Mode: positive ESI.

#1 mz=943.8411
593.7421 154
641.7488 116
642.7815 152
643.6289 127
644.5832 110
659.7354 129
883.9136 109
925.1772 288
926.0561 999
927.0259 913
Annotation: Best ion formula, uncertain: C59H111N2O6+. This ion alone may not settle the call. tR 4284 s.

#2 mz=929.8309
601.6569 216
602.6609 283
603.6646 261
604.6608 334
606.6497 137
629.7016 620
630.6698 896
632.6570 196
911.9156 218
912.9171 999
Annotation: Best ion formula, uncertain: C59H110NO6+. The selected precursor is its M+1 isotope peak. tR 4288 s.

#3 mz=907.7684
599.7247 64
603.7020 94
605.6982 59 C43H89+
606.6956 62
607.7136 59
623.6788 181
625.6671 999 C45H85+
626.6459 109
627.6579 113
651.6762 103
Annotation: Ion C57H104NaO6+, likely [M+Na]+ of C57H104O6; structure open. Likely class: Glycerolipids. This scan alone may not settle the call. tR 4289 s.

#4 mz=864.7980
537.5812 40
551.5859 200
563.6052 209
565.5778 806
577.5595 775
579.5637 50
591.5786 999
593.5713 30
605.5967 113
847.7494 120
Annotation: Ion formula C54H106NO6+; adduct and structure open. This scan alone may not settle the call. tR 4292 s.

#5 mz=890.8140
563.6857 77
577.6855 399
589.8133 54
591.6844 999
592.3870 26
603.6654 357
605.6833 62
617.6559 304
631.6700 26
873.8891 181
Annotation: Best ion formula, uncertain: C56H108NO6+. tR 4293 s.

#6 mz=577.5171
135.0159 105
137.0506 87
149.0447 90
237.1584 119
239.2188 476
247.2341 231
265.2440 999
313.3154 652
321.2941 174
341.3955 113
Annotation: Ion formula C37H69O4+; adduct and structure open. This scan alone may not settle the call. tR 4293 s.

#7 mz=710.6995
215.2007 223 C13H27O2+
255.2320 176 C16H31O2+
269.2476 999 C17H33O2+
283.2631 249 C18H35O2+
297.2789 708 C19H37O2+
325.3101 266 C21H41O2+
423.4205 184 C28H55O2+
451.4511 589 C30H59O2+
465.4665 215 C31H61O2+
479.4821 796 C32H63O2+
Annotation: Ion C45H92NO4+, likely [M+NH4]+ of C45H88O4; structure open. tR 4294 s.

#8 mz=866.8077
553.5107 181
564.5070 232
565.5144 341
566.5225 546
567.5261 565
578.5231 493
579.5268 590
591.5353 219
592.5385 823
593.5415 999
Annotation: Best ion formula, uncertain: C54H106NO6+. The selected precursor is its M+2 isotope peak. tR 4296 s.

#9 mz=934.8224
93.0697 430 C7H9+
95.0854 999 C7H11+
109.1012 529 C8H13+
121.1012 502 C9H13+
135.1171 467 C10H15+
605.5519 497 C39H73O4+
627.5348 648 C41H71O4+
629.5502 721 C41H73O4+
649.5166 456
651.5334 494 C43H71O4+
Annotation: Best ion formula, uncertain: C61H108NO5+. This ion alone may not settle the call. tR 4298 s.

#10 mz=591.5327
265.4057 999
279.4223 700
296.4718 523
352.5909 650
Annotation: Ion formula C38H71O4+; adduct and structure open. This scan alone may not settle the call. tR 4300 s.

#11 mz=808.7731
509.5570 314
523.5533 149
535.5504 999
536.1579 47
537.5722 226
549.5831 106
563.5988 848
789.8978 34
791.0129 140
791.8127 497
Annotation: Best ion formula, uncertain: C51H102NO5+. This scan alone may not settle the call. tR 4302 s.

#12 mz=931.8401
95.0852 500 C7H11+
581.5443 562
606.5532 659
607.5563 571
608.5617 490 C38H74NO4+
628.5362 492
629.5424 961
630.5458 999 C40H72NO4+
631.5602 736
632.5638 648 C40H74NO4+
Annotation: Best ion formula, uncertain: C58H111N2O6+. This ion alone may not settle the call. tR 4302 s.

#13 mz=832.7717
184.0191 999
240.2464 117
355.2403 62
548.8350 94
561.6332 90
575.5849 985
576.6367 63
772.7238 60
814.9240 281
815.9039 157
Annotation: Best ion formula, uncertain: C53H102NO5+. This scan alone may not settle the call. tR 4304 s.

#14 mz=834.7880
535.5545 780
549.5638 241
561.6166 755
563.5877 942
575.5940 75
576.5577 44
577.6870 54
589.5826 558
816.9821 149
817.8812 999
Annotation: Best ion formula, uncertain: C53H104NO5+. This scan alone may not settle the call. tR 4306 s.

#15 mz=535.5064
95.0853 166 C7H11+
97.1010 600 C7H13+
109.1011 110 C8H13+
111.1167 357 C8H15+
123.1168 76 C9H15+
125.1325 92 C9H17+
135.1168 62 C10H15+
137.1326 57 C10H17+
211.2059 54 C14H27O+
535.5081 999 C35H67O3+ (precursor)
Annotation: Best ion formula, uncertain: C35H67O3+. tR 4306 s.

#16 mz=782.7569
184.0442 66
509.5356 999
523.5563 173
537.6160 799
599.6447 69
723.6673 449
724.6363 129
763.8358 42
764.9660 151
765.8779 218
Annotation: Ion formula C49H100NO5+; adduct and structure open. This scan alone may not settle the call. tR 4307 s.

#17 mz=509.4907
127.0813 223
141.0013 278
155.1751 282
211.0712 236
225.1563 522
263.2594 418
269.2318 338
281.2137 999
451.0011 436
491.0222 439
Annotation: Best ion formula, uncertain: C33H65O3+. This scan alone may not settle the call. Some main peaks are unassigned, so the spectrum may be mixed. tR 4307 s.

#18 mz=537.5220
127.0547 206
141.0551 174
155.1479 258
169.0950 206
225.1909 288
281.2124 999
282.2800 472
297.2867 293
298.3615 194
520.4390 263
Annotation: Small ions: 141.0551 C7H9O3+, 127.0547 C10H7+. tR 4308 s.

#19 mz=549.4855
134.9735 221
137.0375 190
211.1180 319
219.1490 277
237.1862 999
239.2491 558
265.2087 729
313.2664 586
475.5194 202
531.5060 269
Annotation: Ion formula C35H65O4+; adduct and structure open. This scan alone may not settle the call. tR 4310 s.

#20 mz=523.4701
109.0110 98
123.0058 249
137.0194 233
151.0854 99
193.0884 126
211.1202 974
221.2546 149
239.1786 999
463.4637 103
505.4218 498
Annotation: Ion formula C33H63O4+; adduct and structure open. This scan alone may not settle the call. tR 4312 s.

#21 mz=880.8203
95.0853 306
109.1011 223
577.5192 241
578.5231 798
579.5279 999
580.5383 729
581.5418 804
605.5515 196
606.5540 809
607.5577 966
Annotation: Best ion formula, uncertain: C55H108NO6+. The selected precursor is its M+2 isotope peak. tR 4314 s.

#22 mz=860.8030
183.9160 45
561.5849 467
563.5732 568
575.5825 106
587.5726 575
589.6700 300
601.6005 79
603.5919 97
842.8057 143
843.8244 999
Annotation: Best ion formula, uncertain: C55H106NO5+. This scan alone may not settle the call. tR 4314 s.

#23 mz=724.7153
257.2482 273 C16H33O2+
283.2631 719 C18H35O2+
297.2788 265 C19H37O2+
311.2946 999 C20H39O2+
339.3260 455 C22H43O2+
397.4036 231 C26H53O2+
423.4203 393 C28H55O2+
451.4510 746 C30H59O2+
465.4669 218 C31H61O2+
479.4821 586 C32H63O2+
Annotation: Best ion formula, uncertain: C46H94NO4+. tR 4314 s.

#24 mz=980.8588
313.2438 61
625.5854 115
633.6650 399
651.5846 79
653.6312 232
659.6582 228
679.6398 279 C47H83O2+
681.6248 153
707.6787 85
963.8608 999 C63H113NO5+•
Annotation: Best ion formula, uncertain: C63H114NO6+. This scan alone may not settle the call. tR 4316 s.

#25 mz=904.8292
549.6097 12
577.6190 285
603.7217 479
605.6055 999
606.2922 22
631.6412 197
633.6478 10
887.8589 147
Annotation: Ion formula C57H110NO6+; adduct and structure open. This scan alone may not settle the call. tR 4318 s.

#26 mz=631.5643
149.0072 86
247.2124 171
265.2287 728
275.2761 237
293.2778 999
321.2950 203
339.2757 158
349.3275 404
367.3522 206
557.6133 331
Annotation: Best ion formula, uncertain: C41H75O4+. This scan alone may not settle the call. tR 4322 s.

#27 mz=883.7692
577.6155 100
579.6417 92
581.6644 69
599.6103 999 C40H80NaO+
600.6145 113
601.6289 613
602.6174 71
605.6613 93 C42H85O+
627.6181 854
628.6151 97
Annotation: Ion C55H104NaO6+, likely [M+Na]+ of C55H104O6; structure open. Likely class: Glycerolipids. This scan alone may not settle the call. tR 4326 s.

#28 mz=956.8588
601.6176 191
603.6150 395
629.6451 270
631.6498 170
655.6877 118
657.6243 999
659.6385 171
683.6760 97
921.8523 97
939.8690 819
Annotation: Best ion formula, uncertain: C61H114NO6+. This scan alone may not settle the call. tR 4326 s.

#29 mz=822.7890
521.5333 43
523.5443 651 C35H71O2+
537.5887 71
549.5621 999 C37H73O2+
550.7285 34
551.5914 421
563.5786 59 C38H75O2+
577.5825 624
804.7520 72
805.7971 148
Annotation: Best ion formula, uncertain: C52H104NO5+. This scan alone may not settle the call. tR 4328 s.

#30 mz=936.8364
95.0853 959 C7H11+
97.1010 524 C7H13+
109.1011 682 C8H13+
121.1012 643 C9H13+
135.1167 521 C10H15+
603.5347 494 C39H71O4+
604.5389 504
631.5659 824 C41H75O4+
632.5688 999
653.5457 463
Annotation: Best ion formula, uncertain: C61H110NO5+. This scan alone may not settle the call. tR 4328 s.

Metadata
Species: Homo sapiens
MS platform: LTQ Orbitrap Velos
Study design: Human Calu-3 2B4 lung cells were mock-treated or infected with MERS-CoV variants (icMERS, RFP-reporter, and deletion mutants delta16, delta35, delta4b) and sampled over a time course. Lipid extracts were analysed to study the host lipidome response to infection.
Time: 12 hours
Method: lipidomics, positive mode
Treatment: MERS-CoV delta16 mutant infection
Material: Calu-3 2B4 cells
Study: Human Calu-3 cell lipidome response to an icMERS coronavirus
